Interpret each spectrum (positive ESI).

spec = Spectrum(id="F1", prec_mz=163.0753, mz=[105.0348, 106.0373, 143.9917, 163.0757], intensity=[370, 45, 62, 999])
Ion formula probably C10H11O2+. Possibly formed in the source. Estimated probability 0.89. Observed at 243 s.
Assigned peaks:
- m/z 105.0348 C7H5O+ loss of C3H6O
- m/z 163.0757 C10H11O2+ (precursor)

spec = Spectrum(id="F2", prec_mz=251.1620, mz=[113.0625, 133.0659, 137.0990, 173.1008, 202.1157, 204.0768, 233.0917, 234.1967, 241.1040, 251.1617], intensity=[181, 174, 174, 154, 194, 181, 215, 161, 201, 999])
Ion formula probably C15H23O3+. This scan alone may not settle the call. Some main peaks are unassigned, so the spectrum may be mixed. Observed at 236 s.

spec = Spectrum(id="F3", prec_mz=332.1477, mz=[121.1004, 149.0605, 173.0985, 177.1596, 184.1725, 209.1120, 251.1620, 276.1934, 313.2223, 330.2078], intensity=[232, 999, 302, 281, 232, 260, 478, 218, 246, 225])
Ion formula probably C18H22NO5+. This scan alone may not settle the call. Some main peaks are unassigned, so the spectrum may be mixed. Observed at 239 s.

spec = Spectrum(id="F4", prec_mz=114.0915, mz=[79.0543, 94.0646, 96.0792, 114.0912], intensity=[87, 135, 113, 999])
C6H12NO+; most likely C6H11NO as [M+H]+. No structure assigned. Estimated probability 0.91. Observed at 259 s.
Assigned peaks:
- m/z 79.0543 C6H7+ loss of H2O + NH3
- m/z 96.0792 C6H10N+ loss of H2O
- m/z 114.0912 C6H12NO+ (precursor)
Chance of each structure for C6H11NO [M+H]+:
- 8-oxa-3-azabicyclo[3.2.1]octane, C1CC2CNCC1O2 (9%)
- 1-methyl-3,6-dihydro-2H-pyridin-3-ol, CN1CC=CC(O)C1 (5%)
- 2-methylidenepiperidin-4-ol, C=C1CC(O)CCN1 (3%)
- other (83%)

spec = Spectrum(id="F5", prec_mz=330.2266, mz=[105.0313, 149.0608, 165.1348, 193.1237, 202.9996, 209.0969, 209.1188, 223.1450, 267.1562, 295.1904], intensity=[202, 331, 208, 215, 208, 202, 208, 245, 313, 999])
Ion formula probably C17H32NO5+. This scan alone may not settle the call. Some main peaks are unassigned, so the spectrum may be mixed. Observed at 231 s.

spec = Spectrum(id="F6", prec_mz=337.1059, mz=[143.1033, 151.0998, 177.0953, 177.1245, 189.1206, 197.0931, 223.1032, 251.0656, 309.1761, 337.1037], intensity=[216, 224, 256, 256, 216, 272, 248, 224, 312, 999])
Ion formula probably C18H18NaO5+. Another ion of the same compound would help confirm this. Some main peaks are unassigned, so the spectrum may be mixed. Observed at 254 s.

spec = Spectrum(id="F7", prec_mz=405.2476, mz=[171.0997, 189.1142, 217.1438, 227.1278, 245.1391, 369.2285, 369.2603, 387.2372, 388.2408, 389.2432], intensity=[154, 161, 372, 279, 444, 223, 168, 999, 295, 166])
Ion formula probably C20H37O8+. Observed at 250 s.
Assigned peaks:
- m/z 171.0997 C9H15O3+
- m/z 189.1142 C9H17O4+
- m/z 217.1438 C11H21O4+ loss of C9H16O4
- m/z 227.1278 C12H19O4+ loss of C8H18O4
- m/z 245.1391 C12H21O5+ loss of C8H16O3
- m/z 369.2285 C20H33O6+ loss of 2 H2O
- m/z 387.2372 C20H35O7+ loss of H2O

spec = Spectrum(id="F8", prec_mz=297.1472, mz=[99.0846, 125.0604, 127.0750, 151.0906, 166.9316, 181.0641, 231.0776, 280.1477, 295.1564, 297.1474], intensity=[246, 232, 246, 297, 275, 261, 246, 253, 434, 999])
Ion formula probably C19H21O3+. This scan alone may not settle the call. Some main peaks are unassigned, so the spectrum may be mixed. Observed at 232 s.

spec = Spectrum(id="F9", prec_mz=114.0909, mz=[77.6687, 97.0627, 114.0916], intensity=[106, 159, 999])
Ion formula probably C6H12NO+. This scan alone may not settle the call. Observed at 260 s.

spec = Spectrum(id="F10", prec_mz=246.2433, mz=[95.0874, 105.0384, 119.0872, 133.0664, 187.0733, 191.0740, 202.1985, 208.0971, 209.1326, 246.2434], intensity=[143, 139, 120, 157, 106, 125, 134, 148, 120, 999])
Ion formula probably C14H32NO2+. This scan alone may not settle the call. Observed at 242 s.

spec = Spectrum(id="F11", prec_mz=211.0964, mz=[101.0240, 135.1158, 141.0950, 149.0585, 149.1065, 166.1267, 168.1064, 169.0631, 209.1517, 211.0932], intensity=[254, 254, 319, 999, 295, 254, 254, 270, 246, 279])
Ion formula probably C11H15O4+. Some main peaks are unassigned, so the spectrum may be mixed. Observed at 231 s.

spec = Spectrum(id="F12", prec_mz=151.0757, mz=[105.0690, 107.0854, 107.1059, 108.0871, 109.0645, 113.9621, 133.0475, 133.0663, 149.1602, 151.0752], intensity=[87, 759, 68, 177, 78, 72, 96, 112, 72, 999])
C9H11O2+; most likely C9H10O2 as [M+H]+. No structure assigned. Estimated probability 0.86. Observed at 236 s.
Assigned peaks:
- m/z 105.0690 C8H9+ loss of CH2O2
- m/z 107.0854 C8H11+ loss of CO2
- m/z 109.0645 C7H9O+ loss of C2H2O
- m/z 133.0663 C9H9O+ loss of H2O
- m/z 151.0752 C9H11O2+ (precursor)
Chance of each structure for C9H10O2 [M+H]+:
- 3,4-Dimethylbenzoic acid, Cc1ccc(C(=O)O)cc1C (9%)
- 3,5-dimethylbenzoic acid, Cc1cc(C)cc(C(=O)O)c1 (7%)
- 2,4-dimethylbenzoic acid, Cc1ccc(C(=O)O)c(C)c1 (3%)
- other (81%)

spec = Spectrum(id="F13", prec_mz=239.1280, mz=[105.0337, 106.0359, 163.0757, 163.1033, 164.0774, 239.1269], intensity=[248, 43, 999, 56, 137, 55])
C13H19O4+; most likely C13H18O4 as [M+H]+. No structure assigned. Class: Benzene and substituted derivatives. This scan alone may not settle the call. Estimated probability 0.93. Observed at 243 s.
Assigned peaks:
- m/z 105.0337 C7H5O+ loss of C6H14O3
- m/z 163.0757 C10H11O2+ loss of C3H8O2
- m/z 239.1269 C13H19O4+ (precursor)
Chance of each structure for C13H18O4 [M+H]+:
- 1-(2-hydroxypropoxy)propan-2-yl benzoate, CC(O)COCC(C)OC(=O)c1ccccc1 (17%)
- 1-(1-hydroxypropan-2-yloxy)propan-2-yl benzoate, CC(CO)OCC(C)OC(=O)c1ccccc1 (8%)
- 2-(2-hydroxypropoxy)propyl benzoate, CC(O)COC(C)COC(=O)c1ccccc1 (8%)
- 3-(3-hydroxypropoxy)propyl benzoate, O=C(OCCCOCCCO)c1ccccc1 (5%)
- 2-(1-hydroxypropan-2-yloxy)propyl benzoate, CC(CO)OC(C)COC(=O)c1ccccc1 (4%)
- other (58%)

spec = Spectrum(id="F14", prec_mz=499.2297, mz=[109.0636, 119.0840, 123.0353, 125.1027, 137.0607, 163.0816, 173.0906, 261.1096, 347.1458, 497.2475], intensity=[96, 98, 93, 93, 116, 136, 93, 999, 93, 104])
Ion formula probably C26H36NaO8+. Estimated probability 0.58. Observed at 249 s.
Assigned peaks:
- m/z 137.0607 C8H9O2+

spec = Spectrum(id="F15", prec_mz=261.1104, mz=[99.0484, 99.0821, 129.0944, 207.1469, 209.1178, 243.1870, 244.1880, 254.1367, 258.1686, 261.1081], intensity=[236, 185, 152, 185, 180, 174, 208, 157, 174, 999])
Ion formula probably C13H18NaO4+. Another ion of the same compound would help confirm this. Some main peaks are unassigned, so the spectrum may be mixed. Observed at 239 s.

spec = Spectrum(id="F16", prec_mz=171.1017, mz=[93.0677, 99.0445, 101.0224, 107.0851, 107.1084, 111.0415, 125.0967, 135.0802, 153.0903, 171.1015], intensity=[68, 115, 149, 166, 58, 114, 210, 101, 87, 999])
C9H15O3+; most likely C9H14O3 as [M+H]+. No structure assigned. Estimated probability 0.84. Observed at 243 s.
Assigned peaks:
- m/z 99.0445 C5H7O2+ loss of C4H8O
- m/z 101.0224 C4H5O3+ loss of C5H10
- m/z 107.0851 C8H11+ loss of CH2O2 + H2O
- m/z 125.0967 C8H13O+ loss of CH2O2
- m/z 135.0802 C9H11O+ loss of 2 H2O
- m/z 153.0903 C9H13O2+ loss of H2O
- m/z 171.1015 C9H15O3+ (precursor)
Chance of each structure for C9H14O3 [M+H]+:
- 4-methoxy-2-propyl-2,3-dihydropyran-6-one, CCCC1CC(OC)=CC(=O)O1 (10%)
- other (90%)

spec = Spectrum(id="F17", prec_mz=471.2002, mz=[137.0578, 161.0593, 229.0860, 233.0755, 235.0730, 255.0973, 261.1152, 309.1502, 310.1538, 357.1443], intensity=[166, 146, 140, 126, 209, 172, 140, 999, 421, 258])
Ion formula probably C26H31O8+. This scan alone may not settle the call. Estimated probability 0.76. Observed at 238 s.
Assigned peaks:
- m/z 161.0593 C10H9O2+
- m/z 229.0860 C14H13O3+
- m/z 235.0730 C16H11O2+
- m/z 261.1152 C15H17O4+
- m/z 309.1502 C20H21O3+ loss of C6H10O5

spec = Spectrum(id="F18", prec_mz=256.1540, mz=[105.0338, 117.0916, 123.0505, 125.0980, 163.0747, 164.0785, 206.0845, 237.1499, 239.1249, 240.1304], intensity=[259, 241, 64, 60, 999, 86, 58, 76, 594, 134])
C13H22NO4+; most likely C13H18O4 as [M+NH4]+. No structure assigned. This scan alone may not settle the call. Estimated probability 0.90. Observed at 247 s.
Assigned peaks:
- m/z 105.0338 C7H5O+ loss of C6H17NO3
- m/z 117.0916 C6H13O2+ loss of C7H9NO2
- m/z 125.0980 C8H13O+ loss of C5H9NO3
- m/z 163.0747 C10H11O2+ loss of C3H11NO2

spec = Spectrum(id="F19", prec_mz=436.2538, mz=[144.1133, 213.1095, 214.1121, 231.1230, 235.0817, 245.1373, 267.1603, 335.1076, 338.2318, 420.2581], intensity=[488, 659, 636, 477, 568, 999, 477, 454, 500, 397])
The ion is C20H38NO9+. This scan alone may not settle the call. Observed at 245 s.

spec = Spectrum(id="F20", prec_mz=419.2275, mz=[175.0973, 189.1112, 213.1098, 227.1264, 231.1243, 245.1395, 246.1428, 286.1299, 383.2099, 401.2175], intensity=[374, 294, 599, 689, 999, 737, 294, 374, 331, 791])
Ion formula probably C20H35O9+. Observed at 245 s.
Assigned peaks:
- m/z 175.0973 C8H15O4+
- m/z 189.1112 C9H17O4+
- m/z 213.1098 C11H17O4+
- m/z 227.1264 C12H19O4+ loss of C8H16O5
- m/z 231.1243 C11H19O5+ loss of C9H16O4
- m/z 245.1395 C12H21O5+ loss of C8H14O4
- m/z 383.2099 C20H31O7+ loss of 2 H2O
- m/z 401.2175 C20H33O8+ loss of H2O

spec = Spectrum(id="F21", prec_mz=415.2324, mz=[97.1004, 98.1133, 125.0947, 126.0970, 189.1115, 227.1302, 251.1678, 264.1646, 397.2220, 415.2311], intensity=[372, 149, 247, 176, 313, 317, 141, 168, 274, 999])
Ion formula probably C21H35O8+. Observed at 261 s.
Assigned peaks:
- m/z 97.1004 C7H13+
- m/z 125.0947 C8H13O+
- m/z 189.1115 C9H17O4+
- m/z 227.1302 C12H19O4+ loss of C9H16O4
- m/z 397.2220 C21H33O7+ loss of H2O
- m/z 415.2311 C21H35O8+ (precursor)

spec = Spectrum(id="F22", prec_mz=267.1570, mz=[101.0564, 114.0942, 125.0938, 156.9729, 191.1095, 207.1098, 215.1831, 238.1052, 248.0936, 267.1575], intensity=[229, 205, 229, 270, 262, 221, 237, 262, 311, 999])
Ion formula probably C15H23O4+. This scan alone may not settle the call. Some main peaks are unassigned, so the spectrum may be mixed. Observed at 258 s.

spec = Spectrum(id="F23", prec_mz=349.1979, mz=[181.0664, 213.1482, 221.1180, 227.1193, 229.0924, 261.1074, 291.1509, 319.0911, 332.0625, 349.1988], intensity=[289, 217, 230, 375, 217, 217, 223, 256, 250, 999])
Ion formula probably C20H29O5+. This scan alone may not settle the call. Some main peaks are unassigned, so the spectrum may be mixed. Observed at 247 s.

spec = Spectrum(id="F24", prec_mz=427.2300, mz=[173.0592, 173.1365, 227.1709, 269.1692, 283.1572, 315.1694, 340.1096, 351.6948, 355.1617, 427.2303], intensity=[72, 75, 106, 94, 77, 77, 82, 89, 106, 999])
The ion is C20H36NaO8+. Another ion of the same compound would help confirm this. Observed at 249 s.

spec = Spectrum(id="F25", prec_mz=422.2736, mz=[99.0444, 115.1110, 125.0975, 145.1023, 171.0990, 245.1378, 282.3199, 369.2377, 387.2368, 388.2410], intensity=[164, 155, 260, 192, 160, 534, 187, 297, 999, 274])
Ion formula probably C21H38F2NO5+. This scan alone may not settle the call. Estimated probability 0.72. Observed at 251 s.
Assigned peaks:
- m/z 99.0444 C5H7O2+
- m/z 115.1110 C7H15O+
- m/z 125.0975 C8H13O+
- m/z 171.0990 C10H13F2+
- m/z 387.2368 C21H33F2O4+ loss of H2O + NH3
Chance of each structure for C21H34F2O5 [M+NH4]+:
- cobiprostone, CCC(C)CC(F)(F)C1(O)CCC2C(CC(=O)C2CCCCCCC(=O)O)O1 (30%)
- other (70%)

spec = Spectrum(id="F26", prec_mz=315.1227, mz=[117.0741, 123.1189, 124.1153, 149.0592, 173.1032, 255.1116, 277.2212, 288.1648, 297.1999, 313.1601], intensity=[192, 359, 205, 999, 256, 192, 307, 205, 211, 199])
Ion formula probably C18H19O5+. This scan alone may not settle the call. Some main peaks are unassigned, so the spectrum may be mixed. Observed at 252 s.

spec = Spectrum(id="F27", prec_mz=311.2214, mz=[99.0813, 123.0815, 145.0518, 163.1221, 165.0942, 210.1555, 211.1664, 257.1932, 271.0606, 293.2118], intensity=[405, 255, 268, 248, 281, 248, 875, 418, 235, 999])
Precursor loses H2O to 293.2118. Observed at 224 s.

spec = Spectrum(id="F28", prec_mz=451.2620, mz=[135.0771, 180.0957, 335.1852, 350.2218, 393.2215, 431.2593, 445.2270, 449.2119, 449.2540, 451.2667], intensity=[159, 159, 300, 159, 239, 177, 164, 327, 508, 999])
Precursor loses HF to 431.2593. Observed at 244 s.

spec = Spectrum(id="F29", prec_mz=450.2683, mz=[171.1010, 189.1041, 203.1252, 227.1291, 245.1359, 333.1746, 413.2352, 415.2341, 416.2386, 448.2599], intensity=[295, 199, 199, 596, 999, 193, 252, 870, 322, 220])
Ion formula probably C21H40NO9+. Observed at 259 s.
Assigned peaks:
- m/z 171.1010 C9H15O3+
- m/z 227.1291 C12H19O4+
- m/z 245.1359 C12H21O5+
- m/z 415.2341 C21H35O8+ loss of H2O + NH3

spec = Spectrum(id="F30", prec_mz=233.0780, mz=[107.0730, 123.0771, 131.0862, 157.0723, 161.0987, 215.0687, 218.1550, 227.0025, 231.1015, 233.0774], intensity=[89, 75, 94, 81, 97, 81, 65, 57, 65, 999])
Ion formula probably C11H14NaO4+. Another ion of the same compound would help confirm this. Observed at 223 s.

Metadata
Source given for the study: Homo sapiens
Mass spectrometer: maXis
Run details: time: Week 11; method: reverse phase C18, positive ESI, Maxis Impact II; material: shirt swab
Data set: Lululemon clothes study
Keywords: clothes, beauty
Accession: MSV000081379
